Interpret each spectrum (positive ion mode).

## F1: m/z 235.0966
146.0963;154, 151.0727;156, 161.0960;186 <C11H13O+ loss of C2H2O3>, 175.0751;290 <C11H11O2+ loss of C2H4O2>, 189.0907;409 <C12H13O2+ loss of CH2O2>, 191.0701;380 <C11H11O3+ loss of C2H4O>, 192.1018;256, 217.0856;960 <C13H13O3+ loss of H2O>, 218.0807;666, 235.0971;999 <precursor>
-> C13H15O4+; most likely C13H14O4 as [M+H]+. No structure assigned. tR 2.7 min.

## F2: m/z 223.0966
117.0699;506 <C9H9+ loss of C3H6O4>, 145.0648;244 <C10H9O+ loss of C2H6O3>, 163.0753;263 <C10H11O2+ loss of C2H4O2>, 163.1230;494, 177.0910;511 <C11H13O2+ loss of CH2O2>, 178.0857;259, 195.1015;494 <C11H15O3+ loss of CO>, 205.0857;510 <C12H13O3+ loss of H2O>, 206.0811;999, 223.0952;372 <precursor>
-> C12H15O4+; most likely C12H14O4 as [M+H]+. No structure assigned. tR 2.7 min.

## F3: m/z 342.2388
70.0652;127 <C4H8N+>, 86.0964;999 <C5H12N+>, 116.0706;922 <C5H10NO2+>, 199.1806;540 <C11H23N2O+ loss of C6H9NO3>, 219.1015;243, 227.1755;265 <C12H23N2O2+ loss of C5H9NO2>, 241.0747;319, 259.0853;180, 301.0959;506, 319.1063;393
-> C17H32N3O4+; most likely C17H31N3O4 as [M+H]+. No structure assigned. Class: Carboxylic acids and derivatives. tR 2.7 min.
Candidates for C17H31N3O4 [M+H]+, with the chance of each: Ile-Ile-Pro, CCC(C)C(N)C(=O)NC(C(=O)N1CCCC1C(=O)O)C(C)CC 21% | Ile-Leu-Pro, CCC(C)C(N)C(=O)NC(CC(C)C)C(=O)N1CCCC1C(=O)O 17% | Leu-Ile-Pro, CCC(C)C(NC(=O)C(N)CC(C)C)C(=O)N1CCCC1C(=O)O 15% | Leu-Leu-Pro, CC(C)CC(N)C(=O)NC(CC(C)C)C(=O)N1CCCC1C(=O)O 10% | none of these 37%

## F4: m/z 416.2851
58.0654;243, 89.0597;999 <C4H9O2+>, 123.1167;328 <C9H15+>, 133.0859;970 <C6H13O3+>, 177.1121;325 <C8H17O4+>, 202.1072;379 <C9H16NO4+>, 216.1232;823 <C10H18NO4+>, 343.1273;236, 371.2273;753 <C16H35O9+ loss of C2H7N>, 416.2853;313 <precursor>
-> Ion formula probably C18H42NO9+. Class: Organooxygen compounds. A better scan would help confirm this. tR 2.7 min.

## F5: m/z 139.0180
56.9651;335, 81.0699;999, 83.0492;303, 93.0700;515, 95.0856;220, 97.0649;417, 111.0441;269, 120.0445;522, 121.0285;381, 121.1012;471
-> Not annotated. tR 2.7 min.

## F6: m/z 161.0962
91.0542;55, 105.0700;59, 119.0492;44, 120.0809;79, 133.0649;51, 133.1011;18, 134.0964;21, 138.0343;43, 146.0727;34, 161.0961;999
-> Precursor loses CO to 133.1011, C2H4 to 133.0649, C3H6 to 119.0492. Small ions: 133.1011 C10H13+, 120.0809 C8H10N+, 105.0700 C8H9+, 91.0542 C7H7+. Commonly read as 120.0809 (phenylalanine immonium), 91.0542 (benzyl or tropylium), though other structures fit. tR 2.7 min.

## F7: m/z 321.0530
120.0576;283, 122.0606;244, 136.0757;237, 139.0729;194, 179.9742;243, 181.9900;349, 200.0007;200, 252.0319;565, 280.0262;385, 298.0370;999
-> Probably not a sample metabolite as such: iron adduct ion, FeC13H17N2O4+. A better scan would help confirm this. tR 2.8 min.

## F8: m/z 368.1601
119.0494;43 <C8H7O+>, 130.0652;60 <C9H8N+>, 136.0758;999 <C8H10NO+>, 137.0793;43, 144.0808;51 <C10H10N+>, 159.0918;149 <C10H11N2+>, 188.0707;398 <C11H10NO2+ loss of C9H12N2O2>, 205.0974;288 <C11H13N2O2+ loss of C9H9NO2>, 351.1346;83 <C20H19N2O4+ loss of NH3>, 368.1616;172 <precursor>
-> Likely YW dipeptide, NC(Cc1ccc(O)cc1)C(=O)NC(Cc1c[nH]c2ccccc12)C(=O)O or a close isomer (C20H21N3O4, [M+H]+). tR 2.8 min.
Candidates for C20H21N3O4 [M+H]+, with the chance of each: YW dipeptide, NC(Cc1ccc(O)cc1)C(=O)NC(Cc1c[nH]c2ccccc12)C(=O)O 74% | none of these 26%

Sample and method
Organism: Alternaria
Mass spectrometer: Q Exactive
Sample: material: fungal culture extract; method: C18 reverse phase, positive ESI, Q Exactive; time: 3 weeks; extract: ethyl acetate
Study: Chemical and Genetic Fungal Diversity
